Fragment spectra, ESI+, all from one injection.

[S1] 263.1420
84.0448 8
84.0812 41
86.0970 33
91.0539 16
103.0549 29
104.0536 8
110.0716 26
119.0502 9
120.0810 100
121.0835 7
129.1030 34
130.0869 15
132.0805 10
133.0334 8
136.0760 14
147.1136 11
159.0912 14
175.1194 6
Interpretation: By mass alone: 130.0869 C6H12NO2+, 103.0549 C8H7+, 91.0539 C7H7+, 86.0970 C5H12N+, 84.0812 C5H10N+, 84.0448 C4H6NO+. Possible markers: 91.0539 (benzyl or tropylium), 86.0970 (leucine or isoleucine immonium), 84.0812 (lysine or pipecolate immonium). Candidate ion formulas, none certain: C11H23N2O3S+ 0.36. It comes off at 185 s.

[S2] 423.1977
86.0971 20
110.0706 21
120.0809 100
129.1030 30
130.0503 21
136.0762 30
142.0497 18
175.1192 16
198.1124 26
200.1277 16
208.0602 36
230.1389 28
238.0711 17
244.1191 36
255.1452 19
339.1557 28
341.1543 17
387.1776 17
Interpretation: Tentative composition C17H31N2O10+. This spectrum alone may not be enough to confirm it. (p = 0.64). It comes off at 184 s.
Peak formulas, by exact mass: 387.1776 C17H27N2O8+ loss of 2 H2O | 341.1543 C12H25N2O9+ loss of C5H6O | 339.1557 C16H23N2O6+ loss of CH8O4 | 255.1452 C10H23O7+ | 244.1191 C11H18NO5+ | 230.1389 C11H20NO4+ | 208.0602 C10H10NO4+ | 200.1277 C10H18NO3+ | 198.1124 C10H16NO3+ | 142.0497 C6H8NO3+ | 136.0762 C8H10NO+ | 130.0503 C5H8NO3+ | 86.0971 C5H12N+

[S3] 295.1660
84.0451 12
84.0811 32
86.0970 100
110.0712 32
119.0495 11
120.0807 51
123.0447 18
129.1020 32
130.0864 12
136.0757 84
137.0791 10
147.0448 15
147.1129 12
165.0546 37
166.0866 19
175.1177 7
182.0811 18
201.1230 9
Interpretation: Tentatively H-Leu-Tyr-OH, CC(C)CC(N)C(=O)NC(Cc1ccc(O)cc1)C(=O)O or a related isomer (C15H22N2O4, [M+H]+). (p = 0.54). It comes off at 187 s.
Possible structures for C15H22N2O4 [M+H]+ (probability): 54% H-Leu-Tyr-OH, CC(C)CC(N)C(=O)NC(Cc1ccc(O)cc1)C(=O)O | 9% Ile-Tyr, CCC(C)C(N)C(=O)NC(Cc1ccc(O)cc1)C(=O)O | 37% not listed
Peak formulas, by exact mass: 201.1230 C9H17N2O3+ loss of C6H6O | 182.0811 C9H12NO3+ | 166.0866 C9H12NO2+ | 165.0546 C9H9O3+ | 147.1129 C6H15N2O2+ | 147.0448 C9H7O2+ | 136.0757 C8H10NO+ | 130.0864 C6H12NO2+ | 123.0447 C7H7O2+ | 119.0495 C8H7O+ | 86.0970 C5H12N+ | 84.0811 C5H10N+ | 84.0451 C4H6NO+

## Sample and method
Sample origin: Kyphosus
Instrument: maXis
Sample: method: polar C18, ESI positive, DDA, maXis HD; extract: 50% MeOH/H2O; gut section: midgut 1; material: gut digesta
Project: Fishgut Samples from Kona June 2019
